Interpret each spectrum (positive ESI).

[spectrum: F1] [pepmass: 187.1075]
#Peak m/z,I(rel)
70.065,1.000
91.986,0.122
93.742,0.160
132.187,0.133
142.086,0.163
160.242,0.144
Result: Ion C8H15N2O3+, likely [M+H]+ of C8H14N2O3; structure open. Class: Carboxylic acids and derivatives. Confidence 0.85. RT 1027 s. Collision energy 50.
Assigned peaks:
- 142.086: C7H12NO2+ (CH3NO lost)
- 70.065: C4H8N+
Possible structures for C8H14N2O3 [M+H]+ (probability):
- Alanyl-proline, CC(N)C(=O)N1CCCC1C(=O)O 0.32
- Ethyl (2S)-2-carbamoylpyrrolidine-1-carboxylate, CCOC(=O)N1CCCC1C(N)=O 0.03
- none of these 0.65

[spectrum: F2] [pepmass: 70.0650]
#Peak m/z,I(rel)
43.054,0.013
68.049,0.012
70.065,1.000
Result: The ion is C4H8N+. Confidence 0.99. RT 1028 s. Collision energy 50.
Assigned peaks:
- 70.065: C4H8N+ (precursor)
- 43.054: C3H7+ (HCN lost)

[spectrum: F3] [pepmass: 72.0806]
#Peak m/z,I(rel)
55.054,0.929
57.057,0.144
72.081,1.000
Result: The ion is C4H10N+. May be an in-source fragment. Confidence 1.00. RT 1028 s. Collision energy 50.
Assigned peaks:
- 72.081: C4H10N+ (precursor)
- 55.054: C4H7+ (NH3 lost)

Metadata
Organism: Escherichia coli
Acquired on: Thermo Orbitrap Exploris 240
Material: culture supernatant
Strain: clinical isolate
Dose: 4x MIC
Time: 0 h
Study: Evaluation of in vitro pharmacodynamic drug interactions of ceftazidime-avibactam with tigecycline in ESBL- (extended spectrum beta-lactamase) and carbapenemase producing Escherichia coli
